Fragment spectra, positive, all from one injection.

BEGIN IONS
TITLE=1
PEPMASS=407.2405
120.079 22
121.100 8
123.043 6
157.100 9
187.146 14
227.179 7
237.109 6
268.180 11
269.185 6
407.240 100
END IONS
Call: By mass alone: 121.100 C9H13+. RT = 6.0 min

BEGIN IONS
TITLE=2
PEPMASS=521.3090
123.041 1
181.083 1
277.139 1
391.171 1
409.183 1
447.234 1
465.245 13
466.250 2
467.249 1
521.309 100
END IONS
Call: Likely formula C27H46O8 ([M+Na]+, ion C27H46NaO8+). RT = 6.3 min.
Annotated peaks: 521.309 C27H46NaO8+ precursor; 465.245 C23H38NaO8+; 447.234 C23H36NaO7+; 409.183 C19H30NaO8+; 391.171 C19H28NaO7+; 277.139 C14H22NaO4+; 181.083 C8H14NaO3+; 123.041 C5H8NaO2+

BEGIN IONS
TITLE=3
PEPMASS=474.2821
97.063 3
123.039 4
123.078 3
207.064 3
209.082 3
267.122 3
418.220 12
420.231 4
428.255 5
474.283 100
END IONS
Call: Precursor loses C4H8 to 418.220. RT = 5.9 min

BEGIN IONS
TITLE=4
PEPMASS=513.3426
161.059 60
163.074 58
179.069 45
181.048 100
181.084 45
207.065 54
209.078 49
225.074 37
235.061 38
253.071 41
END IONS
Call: Likely formula C28H48O8 ([M+H]+, ion C28H49O8+). A better scan would help confirm this. RT = 6.4 min.
Annotated peaks: 253.071 C12H13O6+; 225.074 C11H13O5+; 207.065 C11H11O4+; 181.084 C10H13O3+; 181.048 C9H9O4+; 179.069 C10H11O3+; 163.074 C10H11O2+; 161.059 C10H9O2+

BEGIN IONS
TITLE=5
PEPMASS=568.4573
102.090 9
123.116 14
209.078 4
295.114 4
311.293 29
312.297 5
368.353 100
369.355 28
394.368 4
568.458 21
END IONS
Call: Likely formula C33H61NO6 ([M+H]+, ion C33H62NO6+). RT = 5.6 min.
Candidates for C33H61NO6 [M+H]+, with the chance of each: CCCCCCCCCCCCCCCCCC(=O)OCCN1C(C)(C)CC(OC(=O)CCC(=O)O)CC1(C)C (in silico) 21%; something else 79%
Annotated peaks: 568.458 C33H62NO6+ precursor; 394.368 C25H48NO2+; 368.353 C23H46NO2+; 311.293 C20H39O2+; 123.116 C9H15+; 102.090 C5H12NO+

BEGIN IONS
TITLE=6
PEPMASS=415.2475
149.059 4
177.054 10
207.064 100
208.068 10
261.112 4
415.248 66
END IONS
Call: Likely formula C25H34O5 ([M+H]+, ion C25H35O5+). RT = 5.0 min.
Candidates for C25H34O5 [M+H]+, with the chance of each: 17S-dihydroaustalide K, COc1c2c(c(C)c3c1C(=O)OC3)OC1(C)CCC3C(C)(C)C(O)CCC3(C)C1C2 41%; something else 59%
Annotated peaks: 415.248 C25H35O5+ precursor; 207.064 C11H11O4+; 177.054 C10H9O3+; 149.059 C9H9O2+

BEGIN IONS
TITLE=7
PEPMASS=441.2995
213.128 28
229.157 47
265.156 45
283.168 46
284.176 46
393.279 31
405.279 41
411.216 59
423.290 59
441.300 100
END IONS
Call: Tentative composition C28H41O4+. Likely class: Steroids and steroid derivatives. RT = 4.3 min.
Annotated peaks: 441.300 C28H41O4+ precursor; 423.290 C28H39O3+; 405.279 C28H37O2+; 393.279 C27H37O2+; 284.176 C19H24O2+•; 283.168 C19H23O2+; 265.156 C19H21O+; 229.157 C16H21O+; 213.128 C15H17O+

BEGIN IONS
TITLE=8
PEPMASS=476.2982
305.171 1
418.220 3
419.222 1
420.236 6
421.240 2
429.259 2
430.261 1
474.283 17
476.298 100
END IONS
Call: Tentative composition C25H43NNaO6+. A better scan would help confirm this. RT = 5.9 min

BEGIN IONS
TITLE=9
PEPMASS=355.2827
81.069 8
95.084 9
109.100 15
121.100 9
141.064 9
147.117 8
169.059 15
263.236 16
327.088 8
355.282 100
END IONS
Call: The ion is C21H39O4+. RT = 5.7 min

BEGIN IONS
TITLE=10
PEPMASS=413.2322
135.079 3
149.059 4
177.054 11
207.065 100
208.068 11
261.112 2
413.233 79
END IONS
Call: Likely formula C25H32O5 ([M+H]+, ion C25H33O5+). RT = 5.2 min.
Candidates for C25H32O5 [M+H]+, with the chance of each: Austalide K, COc1c2c(c(C)c3c1C(=O)OC3)OC1(C)CCC3C(C)(C)C(=O)CCC3(C)C1C2 39%; something else 61%
Annotated peaks: 413.233 C25H33O5+ precursor; 207.065 C11H11O4+; 177.054 C10H9O3+; 149.059 C9H9O2+

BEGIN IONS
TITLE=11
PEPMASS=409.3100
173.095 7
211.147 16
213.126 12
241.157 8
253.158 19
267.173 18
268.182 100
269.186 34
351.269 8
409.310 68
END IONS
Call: Tentatively 25-hydroxyergosta-4,6,8(14),22-tetraen-3-one, CC(C=CC(C)C(C)(C)O)C1CCC2=C3C=CC4=CC(=O)CCC4(C)C3CCC21C (C28H40O2, [M+H]+). Likely class: Steroids and steroid derivatives. RT = 5.9 min.
Candidates for C28H40O2 [M+H]+, with the chance of each: 25-hydroxyergosta-4,6,8(14),22-tetraen-3-one, CC(C=CC(C)C(C)(C)O)C1CCC2=C3C=CC4=CC(=O)CCC4(C)C3CCC21C 57%; something else 43%
Annotated peaks: 409.310 C28H41O2+ precursor; 351.269 C25H35O+; 268.182 C19H24O+•; 267.173 C19H23O+; 253.158 C18H21O+; 241.157 C17H21O+; 213.126 C15H17O+; 211.147 C16H19+; 173.095 C12H13O+

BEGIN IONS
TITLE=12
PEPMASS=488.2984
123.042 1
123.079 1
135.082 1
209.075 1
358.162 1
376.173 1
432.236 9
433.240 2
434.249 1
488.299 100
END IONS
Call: Tentative composition C26H43NNaO6+. A better scan would help confirm this. RT = 6.0 min.
Annotated peaks: 488.299 C26H43NNaO6+ precursor; 432.236 C22H35NNaO6+; 376.173 C18H27NNaO6+; 358.162 C18H25NNaO5+; 123.079 C8H11O+; 123.042 C5H8NaO2+

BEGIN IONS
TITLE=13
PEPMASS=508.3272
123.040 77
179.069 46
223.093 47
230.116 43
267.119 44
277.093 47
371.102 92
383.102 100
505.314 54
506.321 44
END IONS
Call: Tentative composition C28H46NO7+. A better scan would help confirm this. RT = 6.3 min

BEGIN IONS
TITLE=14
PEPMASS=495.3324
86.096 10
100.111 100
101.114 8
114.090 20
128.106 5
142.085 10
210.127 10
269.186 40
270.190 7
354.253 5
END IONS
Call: Tentative composition C29H43N4O3+. RT = 5.0 min.
Candidates for C29H42N4O3 [M+H]+, with the chance of each: CC(=O)NC(C(=O)N(C)C(CC(C)C)C(=O)NC=Cc1c(CC=C(C)C)[nH]c2ccccc12)C(C)C 31%; something else 69%
Annotated peaks: 354.253 C22H32N3O+; 269.186 C14H25N2O3+; 210.127 C15H16N+; 142.085 C7H12NO2+; 128.106 C7H14NO+; 114.090 C6H12NO+; 100.111 C6H14N+; 86.096 C5H12N+

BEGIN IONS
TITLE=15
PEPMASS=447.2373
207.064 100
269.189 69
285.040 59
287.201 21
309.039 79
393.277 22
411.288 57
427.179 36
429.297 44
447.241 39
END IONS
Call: Tentative composition C25H35O7+. Much of the strong signal is not assigned to this ion. RT = 4.5 min

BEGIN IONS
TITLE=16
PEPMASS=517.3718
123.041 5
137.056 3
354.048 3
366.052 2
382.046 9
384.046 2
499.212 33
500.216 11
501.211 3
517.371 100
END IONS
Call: Tentative composition C26H54NaO8+. Another ion of the same compound would help confirm this. RT = 5.6 min

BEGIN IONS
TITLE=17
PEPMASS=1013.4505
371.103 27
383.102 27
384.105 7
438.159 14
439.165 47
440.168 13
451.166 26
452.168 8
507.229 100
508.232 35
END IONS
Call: Tentative composition C64H61N4O8+. A better scan would help confirm this. RT = 5.1 min.
Annotated peaks: 438.159 C30H20N3O+

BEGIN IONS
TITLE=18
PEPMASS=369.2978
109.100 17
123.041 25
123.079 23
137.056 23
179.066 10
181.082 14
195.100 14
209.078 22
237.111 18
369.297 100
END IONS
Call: Unassigned. RT = 6.1 min

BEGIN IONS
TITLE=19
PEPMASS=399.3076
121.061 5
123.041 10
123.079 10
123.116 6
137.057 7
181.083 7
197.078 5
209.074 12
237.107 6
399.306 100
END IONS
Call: No confident match or formula. RT = 5.9 min

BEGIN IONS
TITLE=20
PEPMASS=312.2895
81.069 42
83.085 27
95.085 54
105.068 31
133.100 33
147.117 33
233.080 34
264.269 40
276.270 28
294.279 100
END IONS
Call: Tentatively the lipid SPB 19:2;O2 (C19H37NO2, [M+H]+). RT = 4.6 min.
Annotated peaks: 294.279 C19H36NO+; 264.269 C18H34N+; 147.117 C11H15+; 133.100 C10H13+; 95.085 C7H11+; 83.085 C6H11+; 81.069 C6H9+

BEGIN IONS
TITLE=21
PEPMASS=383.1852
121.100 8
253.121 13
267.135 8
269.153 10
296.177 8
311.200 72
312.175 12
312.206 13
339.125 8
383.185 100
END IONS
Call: Tentative composition C23H27O5+. RT = 5.2 min.
Annotated peaks: 383.185 C23H27O5+ precursor; 311.200 C21H27O2+; 296.177 C20H24O2+•; 269.153 C18H21O2+; 267.135 C18H19O2+; 253.121 C17H17O2+; 121.100 C9H13+

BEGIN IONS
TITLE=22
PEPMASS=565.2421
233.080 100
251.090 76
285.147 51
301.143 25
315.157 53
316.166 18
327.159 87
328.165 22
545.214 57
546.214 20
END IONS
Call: Tentative composition C32H37O9+. A better scan would help confirm this. RT = 5.1 min.
Candidates, with the chance of each: Phenylpyropene A, CC(=O)OCC1(C)C(OC(C)=O)CCC2(C)C1CC(OC(C)=O)C1(C)Oc3cc(-c4ccccc4)oc(=O)c3C(O)C21 as [M+H-H2O]+ 30%; 5-Olefin phenylpyropene A, CC(=O)OCC1(C)C(OC(C)=O)CCC2(C)C3=Cc4c(cc(-c5ccccc5)oc4=O)OC3(C)C(OC(C)=O)CC21 as [M+H]+ 15%; something else 55%
Annotated peaks: 327.159 C20H23O4+; 316.166 C19H24O4+•; 315.157 C19H23O4+; 301.143 C18H21O4+; 285.147 C18H21O3+; 251.090 C13H15O5+; 233.080 C13H13O4+

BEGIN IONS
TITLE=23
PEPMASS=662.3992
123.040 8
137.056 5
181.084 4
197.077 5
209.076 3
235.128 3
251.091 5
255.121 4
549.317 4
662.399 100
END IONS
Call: Tentatively Enniatin B, CC(C)C1OC(=O)C(C(C)C)N(C)C(=O)C(C(C)C)OC(=O)C(C(C)C)N(C)C(=O)C(C(C)C)OC(=O)C(C(C)C)N(C)C1=O (C33H57N3O9, [M+Na]+). Likely class: Peptidomimetics. Another ion of the same compound would help confirm this. RT = 5.6 min.
Annotated peaks: 662.399 C33H57N3NaO9+ precursor; 251.091 C13H15O5+; 181.084 C8H14NaO3+; 137.056 C6H10NaO2+; 123.040 C2H7N2O4+

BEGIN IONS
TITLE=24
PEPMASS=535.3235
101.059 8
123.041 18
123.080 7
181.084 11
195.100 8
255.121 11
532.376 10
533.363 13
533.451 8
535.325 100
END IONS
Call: Tentative composition C28H48NaO8+. Another ion of the same compound would help confirm this. RT = 6.5 min.
Annotated peaks: 535.325 C28H48NaO8+ precursor; 123.080 C8H11O+; 123.041 C5H8NaO2+; 101.059 C5H9O2+

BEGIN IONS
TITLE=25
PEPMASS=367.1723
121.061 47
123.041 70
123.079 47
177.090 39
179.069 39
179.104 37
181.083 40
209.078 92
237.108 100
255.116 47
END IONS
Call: Tentative composition C19H27O7+. A better scan would help confirm this. Much of the strong signal is not assigned to this ion. RT = 6.2 min

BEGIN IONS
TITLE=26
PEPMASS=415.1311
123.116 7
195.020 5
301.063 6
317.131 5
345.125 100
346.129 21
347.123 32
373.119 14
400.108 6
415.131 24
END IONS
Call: Tentatively Rubrorotiorin, CCC(C)C=C(C)C=CC1=CC2=C(Cl)C(=O)C3(C)OC(=O)C(C(C)=O)=C3C2=CO1 or a related isomer (C23H23ClO5, [M+H]+). RT = 5.7 min.
Candidates for C23H23ClO5 [M+H]+, with the chance of each: Rubrorotiorin, CCC(C)C=C(C)C=CC1=CC2=C(Cl)C(=O)C3(C)OC(=O)C(C(C)=O)=C3C2=CO1 35%; CCC(C)C=C(C)C=CC1=CC2=C(Cl)C3=C(C(C)=O)C(=O)OC3(C)C(=O)C2=CO1 16%; something else 49%
Annotated peaks: 415.131 C23H24ClO5+ precursor; 373.119 C21H22ClO4+; 345.125 C20H22ClO3+; 317.131 C19H22ClO2+; 301.063 C17H14ClO3+; 195.020 C10H8ClO2+; 123.116 C9H15+

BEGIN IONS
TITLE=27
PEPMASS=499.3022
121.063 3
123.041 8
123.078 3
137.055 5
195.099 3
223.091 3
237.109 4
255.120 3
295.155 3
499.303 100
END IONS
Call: Tentative composition C28H44NaO6+. A better scan would help confirm this. RT = 6.4 min.
Annotated peaks: 499.303 C28H44NaO6+ precursor; 295.155 C16H23O5+; 195.099 C9H16NaO3+; 123.078 C6H12NaO+; 123.041 C5H8NaO2+

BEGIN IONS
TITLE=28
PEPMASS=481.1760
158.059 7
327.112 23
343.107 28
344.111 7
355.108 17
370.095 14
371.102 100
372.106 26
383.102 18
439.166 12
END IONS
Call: Tentative composition C29H25N2O5+. RT = 4.8 min.
Candidates for C29H24N2O5 [M+H]+, with the chance of each: C=CC(C)(C)c1[nH]c2ccccc2c1C1=C(O)C(=O)C(c2c[nH]c3ccccc23)=C(OC(C)=O)C1=O (in silico) 5%; CC(=O)OC1=C(c2c(CC=C(C)C)[nH]c3ccccc23)C(=O)C(O)=C(c2c[nH]c3ccccc23)C1=O (in silico) 3%; C=CC(C)(C)c1[nH]c2ccccc2c1C1=C(OC(C)=O)C(=O)C(c2c[nH]c3ccccc23)=C(O)C1=O (in silico) 3%; something else 89%
Annotated peaks: 439.166 C27H23N2O4+; 343.107 C21H15N2O3+; 327.112 C21H15N2O2+; 158.059 C10H8NO+

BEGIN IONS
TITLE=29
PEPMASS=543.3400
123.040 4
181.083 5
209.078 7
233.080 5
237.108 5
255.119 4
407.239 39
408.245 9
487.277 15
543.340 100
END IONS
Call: Precursor loses C4H8 to 487.277. RT = 5.9 min

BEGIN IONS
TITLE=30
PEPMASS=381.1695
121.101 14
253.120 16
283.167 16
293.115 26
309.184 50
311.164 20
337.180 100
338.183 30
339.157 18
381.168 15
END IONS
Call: Likely formula C23H24O5 ([M+H]+, ion C23H25O5+). RT = 5.4 min.
Candidates for C23H24O5 [M+H]+, with the chance of each: rotiorin, CCC(C)C=C(C)C=CC1=CC2=CC3=C(C(C)=O)C(=O)OC3(C)C(=O)C2=CO1 20%; CCC(C)C=C(C)C=CC1=CC2=CC(=O)C3(C)OC(=O)C(C(C)=O)=C3C2=CO1 5%; something else 75%
Annotated peaks: 381.168 C23H25O5+ precursor; 339.157 C21H23O4+; 337.180 C22H25O3+; 311.164 C20H23O3+; 309.184 C21H25O2+; 293.115 C19H17O3+; 283.167 C19H23O2+; 253.120 C17H17O2+; 121.101 C9H13+

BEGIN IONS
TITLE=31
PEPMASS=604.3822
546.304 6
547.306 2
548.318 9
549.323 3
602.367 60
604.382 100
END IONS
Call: Candidate ion formulas, none certain: C32H55NNaO8+ (93% of fragment height). Precursor loses C4H8 to 548.318. RT = 6.3 min

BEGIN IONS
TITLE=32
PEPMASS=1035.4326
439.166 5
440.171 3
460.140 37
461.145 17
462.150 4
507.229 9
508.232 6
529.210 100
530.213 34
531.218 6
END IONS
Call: Tentative composition C64H60N4NaO8+. A better scan would help confirm this. Much of the strong signal is not assigned to this ion. RT = 5.1 min

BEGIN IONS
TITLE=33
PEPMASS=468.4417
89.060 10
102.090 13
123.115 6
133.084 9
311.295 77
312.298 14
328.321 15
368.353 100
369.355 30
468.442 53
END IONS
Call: Tentatively CCCCCCCCCCCCCCCCCC(=O)OCCN1C(C)(C)CC(O)CC1(C)C or a related isomer (C29H57NO3, [M+H]+). Likely class: Fatty Acyls. RT = 5.5 min.
Candidates for C29H57NO3 [M+H]+, with the chance of each: CCCCCCCCCCCCCCCCCC(=O)OCCN1C(C)(C)CC(O)CC1(C)C 60%; something else 40%
Annotated peaks: 468.442 C29H58NO3+ precursor; 368.353 C23H46NO2+; 328.321 C20H42NO2+; 311.295 C20H39O2+; 123.115 C9H15+; 102.090 C5H12NO+

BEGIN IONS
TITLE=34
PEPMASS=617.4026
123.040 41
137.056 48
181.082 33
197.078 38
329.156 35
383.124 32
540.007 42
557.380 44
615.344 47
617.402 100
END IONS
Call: Likely formula C34H58O8 ([M+Na]+, ion C34H58NaO8+). Likely class: Prenol lipids. A better scan would help confirm this. RT = 6.0 min.
Annotated peaks: 617.402 C34H58NaO8+ precursor; 557.380 C32H54NaO6+; 197.078 C8H14NaO4+; 181.082 C8H14NaO3+; 137.056 C6H10NaO2+; 123.040 C5H8NaO2+

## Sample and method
Organism: Aspergillus terreus
MS platform: impact HD
Study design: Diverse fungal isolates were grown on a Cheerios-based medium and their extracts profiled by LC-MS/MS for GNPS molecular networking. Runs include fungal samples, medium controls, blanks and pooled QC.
Preparation in this study: Fungi grown on Cheerios-based solid medium, extracted, and analysed by LC-MS/MS on a Bruker impact HD QTOF.
Sample metadata: material: fungal culture extract; medium: Cheerios-based medium
Study: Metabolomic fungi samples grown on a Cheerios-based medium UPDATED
